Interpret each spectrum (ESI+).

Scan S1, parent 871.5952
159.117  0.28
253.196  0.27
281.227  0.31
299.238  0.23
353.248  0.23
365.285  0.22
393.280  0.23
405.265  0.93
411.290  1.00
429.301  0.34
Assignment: By mass alone: 159.117 C12H15+. Retention time: 843 s.

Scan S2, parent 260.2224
70.066  0.07 "C4H8N+"
71.086  0.03
88.076  0.58 "C4H10NO+"
95.086  0.03
106.087  1.00 "C4H12NO2+ (*N(CCO)CCO)"
199.170  0.25 "C12H23O2+ (C2H7NO lost)"
242.212  0.03
260.223  0.04 "C14H30NO3+ (precursor)"
Assignment: [M+H]+ of C14H29NO3, probably N,N-bis(2-hydroxyethyl)decanamide, CCCCCCCCCC(=O)N(CCO)CCO. Estimated probability 0.77. Retention time: 844 s.
Structure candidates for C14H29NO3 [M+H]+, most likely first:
N,N-bis(2-hydroxyethyl)decanamide, CCCCCCCCCC(=O)N(CCO)CCO 0.77
other 0.23

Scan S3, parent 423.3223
114.092  0.33 "C6H12NO+"
131.118  0.40 "C6H15N2O+"
157.097  0.29 "C7H13N2O2+"
257.190  0.44
323.238  0.19 "C23H31O+"
341.248  0.41 "C23H33O2+ (CH10N2O2 lost)"
351.233  0.27
387.301  0.19 "C24H39N2O2+ (2 H2O lost)"
405.264  1.00
405.313  0.32 "C24H41N2O3+ (H2O lost)"
Assignment: C24H43N2O4+; most likely C24H42N2O4 as [M+H]+. No structure assigned. This scan alone may not settle the call. Estimated probability 0.70. Retention time: 846 s.

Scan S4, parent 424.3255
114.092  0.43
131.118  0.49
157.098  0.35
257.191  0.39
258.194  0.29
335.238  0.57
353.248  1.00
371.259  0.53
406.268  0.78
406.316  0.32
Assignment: Mass differences fit H2O to 406.316. By mass alone: 114.092 C6H12NO+. Retention time: 846 s.

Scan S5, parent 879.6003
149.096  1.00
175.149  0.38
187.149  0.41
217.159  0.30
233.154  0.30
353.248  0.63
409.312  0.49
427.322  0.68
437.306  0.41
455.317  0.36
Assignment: No annotation. Retention time: 846 s.

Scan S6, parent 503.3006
95.086  0.38 "C7H11+"
121.102  0.52 "C9H13+"
147.117  0.40 "C11H15+"
159.117  0.47 "C12H15+"
161.133  0.57 "C12H17+"
173.133  1.00 "C13H17+"
175.149  0.43 "C13H19+"
187.149  0.46 "C14H19+"
221.154  0.38 "C14H21O2+"
393.280  0.38 "C27H37O2+"
Assignment: C29H43O7+; most likely C29H42O7 as [M+H]+. No structure assigned. Estimated probability 0.87. Retention time: 847 s.

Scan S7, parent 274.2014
81.071  0.16 "C6H9+"
85.065  0.34 "C5H9O+"
93.071  0.19 "C7H9+"
95.086  0.35 "C7H11+"
97.065  0.16 "C6H9O+"
99.081  0.79 "C6H11O+"
101.060  0.17 "C5H9O2+"
109.102  0.17 "C8H13+"
121.102  1.00 "C9H13+"
125.097  0.24 "C8H13O+"
Assignment: C14H28NO4+; most likely C14H24O4 as [M+NH4]+. No structure assigned. Estimated probability 0.84. Retention time: 847 s.

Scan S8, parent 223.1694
81.071  0.23 "C6H9+"
85.029  0.77 "C4H5O2+"
95.086  0.33 "C7H11+"
107.086  0.27 "C8H11+"
109.102  0.31 "C8H13+"
121.102  0.27 "C9H13+"
139.112  0.61 "C9H15O+ (C5H8O lost)"
149.024  1.00
207.032  0.37
223.170  0.24 "C14H23O2+ (precursor)"
Assignment: C14H23O2+; most likely C14H22O2 as [M+H]+. No structure assigned. Estimated probability 0.90. Retention time: 848 s.

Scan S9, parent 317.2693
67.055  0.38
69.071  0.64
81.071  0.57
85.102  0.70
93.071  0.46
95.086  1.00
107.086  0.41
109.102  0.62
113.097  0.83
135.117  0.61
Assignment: By mass alone: 113.097 C7H13O+, 109.102 C8H13+, 107.086 C8H11+, 95.086 C7H11+, 93.071 C7H9+, 85.102 C6H13+, 81.071 C6H9+, 69.071 C5H9+, 67.055 C5H7+. Retention time: 850 s.

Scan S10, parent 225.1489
99.045  1.00 "C5H7O2+"
107.086  0.44 "C8H11+"
109.065  0.33 "C7H9O+"
123.081  0.33 "C8H11O+"
125.097  0.23 "C8H13O+"
167.107  0.75 "C10H15O2+ (C3H6O lost)"
175.039  0.44
183.139  0.48 "C11H19O2+ (C2H2O lost)"
207.066  0.64
225.148  0.57 "C13H21O3+ (precursor)"
Assignment: C13H21O3+; most likely C13H20O3 as [M+H]+. No structure assigned. Estimated probability 0.82. Retention time: 851 s.

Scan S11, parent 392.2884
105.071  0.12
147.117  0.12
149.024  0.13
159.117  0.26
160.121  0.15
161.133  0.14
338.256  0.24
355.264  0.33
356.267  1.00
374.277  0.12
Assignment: Composition C24H39O4+; not identified further. The selected precursor is its M+1 isotope peak. Estimated probability 0.97. Retention time: 852 s.

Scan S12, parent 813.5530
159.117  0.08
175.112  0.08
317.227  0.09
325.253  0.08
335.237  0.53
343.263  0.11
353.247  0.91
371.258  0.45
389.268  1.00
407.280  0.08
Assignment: Composition C48H77O10+; not identified further. Retention time: 852 s.

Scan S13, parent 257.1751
81.071  0.34 "C6H9+"
95.086  0.69 "C7H11+"
99.081  0.48 "C6H11O+"
109.102  0.33 "C8H13+"
121.102  0.47 "C9H13+"
175.149  1.00 "C13H19+ (CH6O4 lost)"
193.159  0.96 "C13H21O+ (CH2O2 + H2O lost)"
221.154  0.76 "C14H21O2+ (2 H2O lost)"
223.064  0.84
225.043  0.54
Assignment: C14H25O4+; most likely C14H24O4 as [M+H]+. No structure assigned. Estimated probability 0.91. Retention time: 852 s.

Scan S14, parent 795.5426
95.086  0.09 "C7H11+"
157.102  0.09 "C12H13+"
159.117  0.11 "C12H15+"
175.112  0.14 "C12H15O+"
317.227  0.12 "C24H29+"
335.238  0.53 "C24H31O+"
343.264  0.09 "C23H35O2+"
353.248  1.00 "C24H33O2+"
371.259  0.61 "C24H35O3+"
389.269  0.62 "C24H37O4+"
Assignment: Best ion formula, uncertain: C48H75O9+. Another ion of the same compound would help confirm this. Estimated probability 0.85. Retention time: 852 s.

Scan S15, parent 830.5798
189.128  0.02
195.139  0.02
317.227  0.03
325.254  0.03
335.238  0.17 "C24H31O+"
343.264  0.05 "C23H35O2+"
353.248  0.40 "C24H33O2+"
371.259  0.27 "C24H35O3+"
389.269  1.00 "C24H37O4+"
390.273  0.04
Assignment: Best ion formula, uncertain: C48H80NO10+. Another ion of the same compound would help confirm this. Estimated probability 0.85. Retention time: 853 s.

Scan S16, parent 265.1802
67.055  0.60 "C5H7+"
81.071  0.61 "C6H9+"
93.071  0.34 "C7H9+"
95.050  0.30 "C6H7O+"
95.086  0.49 "C7H11+"
109.102  0.52 "C8H13+"
121.102  0.33 "C9H13+"
217.062  1.00
224.065  0.33
226.044  0.91
Assignment: Composition C16H25O3+; not identified further. Estimated probability 1.00. Retention time: 854 s.

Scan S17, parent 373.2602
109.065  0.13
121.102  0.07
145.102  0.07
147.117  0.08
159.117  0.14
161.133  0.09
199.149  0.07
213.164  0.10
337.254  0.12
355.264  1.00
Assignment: Best ion formula, uncertain: C20H37O6+. This scan alone may not settle the call. Some main peaks are unassigned, so the spectrum may be mixed. Retention time: 858 s.

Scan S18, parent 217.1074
69.071  0.16 "C5H9+"
83.050  0.11 "C5H7O+"
89.060  0.19 "C4H9O2+"
101.060  0.14 "C5H9O2+"
111.045  0.67 "C6H7O2+"
111.117  0.12 "C8H15+"
129.055  0.15 "C6H9O3+ (C4H8O2 lost)"
155.071  0.93 "C8H11O3+ (C2H6O2 lost)"
173.081  1.00 "C8H13O4+ (C2H4O lost)"
217.107  0.64 "C10H17O5+ (precursor)"
Assignment: [M+H]+ of C10H16O5; best candidate, uncertain: Lactone G (AA-DEG), O=C1CCCCC(=O)OCCOCCO1. Estimated probability 0.60. Retention time: 859 s.
Structure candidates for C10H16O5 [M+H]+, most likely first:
Lactone G (AA-DEG), O=C1CCCCC(=O)OCCOCCO1 0.60
other 0.40

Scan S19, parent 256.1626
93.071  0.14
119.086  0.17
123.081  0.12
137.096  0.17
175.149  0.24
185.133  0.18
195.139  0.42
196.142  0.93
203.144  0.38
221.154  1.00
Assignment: Composition C14H23O4+; not identified further. The selected precursor is its M+1 isotope peak. Retention time: 863 s.

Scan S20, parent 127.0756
57.071  0.19 "C4H9+ (C3H2O2 lost)"
67.055  0.39 "C5H7+ (C2H4O2 lost)"
69.071  0.42 "C5H9+ (C2H2O2 lost)"
71.050  0.26 "C4H7O+ (C3H4O lost)"
79.055  0.22 "C6H7+ (CH4O2 lost)"
81.071  0.92 "C6H9+ (CH2O2 lost)"
85.065  0.40 "C5H9O+ (C2H2O lost)"
109.065  0.43 "C7H9O+ (H2O lost)"
109.102  1.00
127.076  0.29 "C7H11O2+ (precursor)"
Assignment: C7H11O2+; most likely C7H10O2 as [M+H]+. No structure assigned. Estimated probability 0.88. Retention time: 865 s.

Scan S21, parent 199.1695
69.071  0.40 "C5H9+"
81.071  0.20 "C6H9+"
83.086  0.21 "C6H11+"
95.050  0.19 "C6H7O+"
111.117  0.20 "C8H15+ (C4H8O2 lost)"
121.102  0.23 "C9H13+ (C3H10O2 lost)"
140.047  1.00
155.071  0.24
158.154  0.62
163.149  0.20 "C12H19+ (2 H2O lost)"
Assignment: C12H23O2+; most likely C12H22O2 as [M+H]+. No structure assigned. Estimated probability 0.99. Retention time: 865 s.

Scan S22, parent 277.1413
81.071  0.15 "C6H9+"
93.071  0.21 "C7H9+"
95.086  0.13 "C7H11+"
107.086  0.21 "C8H11+"
121.102  0.45 "C9H13+"
135.117  0.33 "C10H15+"
137.060  0.15 "C8H9O2+"
149.133  0.13 "C11H17+"
259.109  0.29
277.142  1.00 "C14H22NaO4+ (precursor)"
Assignment: C14H22NaO4+; most likely C14H22O4 as [M+Na]+. No structure assigned. Estimated probability 0.87. Retention time: 865 s.

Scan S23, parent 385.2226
95.086  0.85 "C7H11+"
107.086  0.69 "C8H11+"
123.081  0.70 "C8H11O+"
133.101  0.62 "C10H13+"
135.117  0.60 "C10H15+"
151.112  1.00 "C10H15O+"
169.086  0.72 "C9H13O3+"
179.107  0.67 "C11H15O2+"
203.144  0.90 "C14H19O+"
221.154  0.81 "C14H21O2+"
Assignment: C20H33O7+; most likely C20H32O7 as [M+H]+. No structure assigned. Estimated probability 0.79. Retention time: 866 s.

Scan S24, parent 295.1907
81.071  0.16 "C6H9+"
121.102  0.20 "C9H13+"
123.045  1.00 "C7H7O2+"
135.117  0.20 "C10H15+"
137.060  0.37 "C8H9O2+"
151.112  0.17 "C10H15O+"
163.076  0.15 "C10H11O2+"
249.186  0.22 "C16H25O2+ (CH2O2 lost)"
277.180  0.89 "C17H25O3+ (H2O lost)"
277.217  0.38
Assignment: C17H27O4+; most likely C17H26O4 as [M+H]+. No structure assigned. Estimated probability 0.89. Retention time: 867 s.
Structure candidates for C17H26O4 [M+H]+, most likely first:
O=C(O)CCCCCCCCCCc1cc(O)cc(O)c1 (in silico) 0.17
11-(3,4-dihydroxyphenyl)undecanoic acid, O=C(O)CCCCCCCCCCc1ccc(O)c(O)c1 0.08
other 0.75

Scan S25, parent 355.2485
81.071  0.77 "C6H9+"
95.086  0.56 "C7H11+"
105.070  0.52 "C8H9+"
107.086  0.62 "C8H11+"
109.102  0.53 "C8H13+"
145.102  0.64 "C11H13+"
147.117  0.56 "C11H15+"
159.117  1.00 "C12H15+"
213.164  0.86
337.255  0.54
Assignment: C20H35O5+; most likely C20H34O5 as [M+H]+. No structure assigned. This scan alone may not settle the call. Estimated probability 0.70. Retention time: 867 s.

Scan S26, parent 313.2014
99.081  0.34 "C6H11O+"
109.102  0.27 "C8H13+"
121.102  0.35 "C9H13+"
135.117  0.33 "C10H15+"
137.060  0.39 "C8H9O2+"
141.128  0.36 "C9H17O+"
169.123  0.29 "C10H17O2+"
277.182  0.46 "C17H25O3+ (2 H2O lost)"
277.218  1.00
295.227  0.68
Assignment: C17H29O5+; most likely C17H28O5 as [M+H]+. No structure assigned. Estimated probability 0.78. Retention time: 867 s.

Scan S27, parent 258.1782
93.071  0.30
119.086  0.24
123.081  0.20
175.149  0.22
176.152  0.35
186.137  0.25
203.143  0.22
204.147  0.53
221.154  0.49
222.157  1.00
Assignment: C14H25O4+; most likely C14H24O4 as [M+H]+. No structure assigned. The selected precursor is its M+1 isotope peak. Estimated probability 0.76. Retention time: 868 s.

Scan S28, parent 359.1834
81.071  0.19 "C6H9+"
95.086  0.20 "C7H11+"
109.102  0.18 "C8H13+"
111.081  0.20 "C7H11O+"
135.117  0.18 "C10H15+"
147.117  0.16 "C11H15+"
161.133  0.16 "C12H17+"
216.183  0.16
341.173  0.19 "C19H26NaO4+ (H2O lost)"
359.184  1.00 "C19H28NaO5+ (precursor)"
Assignment: C19H28NaO5+; most likely C19H28O5 as [M+Na]+. No structure assigned. Estimated probability 0.85. Retention time: 871 s.

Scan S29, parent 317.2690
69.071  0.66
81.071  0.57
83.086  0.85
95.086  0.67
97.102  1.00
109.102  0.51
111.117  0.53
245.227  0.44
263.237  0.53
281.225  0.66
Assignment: Mass differences fit 3 H2O to 263.237. By mass alone: 111.117 C8H15+, 109.102 C8H13+, 97.102 C7H13+, 95.086 C7H11+, 83.086 C6H11+, 81.071 C6H9+, 69.071 C5H9+. Retention time: 872 s.

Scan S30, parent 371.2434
73.048  0.24
81.071  0.16 "C6H9+"
91.058  0.33
95.086  0.19 "C7H11+"
123.117  0.27 "C9H15+"
157.102  0.24 "C12H13+"
159.117  0.22 "C12H15+"
285.011  0.33
335.238  0.33
353.249  1.00
Assignment: Composition C20H35O6+; not identified further. Another ion of the same compound would help confirm this. Estimated probability 0.95. Retention time: 872 s.

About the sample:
Organism: Mus musculus
Acquired on: Q-Exactive
Study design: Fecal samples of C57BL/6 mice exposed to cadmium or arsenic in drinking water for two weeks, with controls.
This injection: time: 2 weeks exposure; method: nanoLC Q-Exactive positive DDA; medium: drinking water; material: feces; strain: C57BL/6
Project: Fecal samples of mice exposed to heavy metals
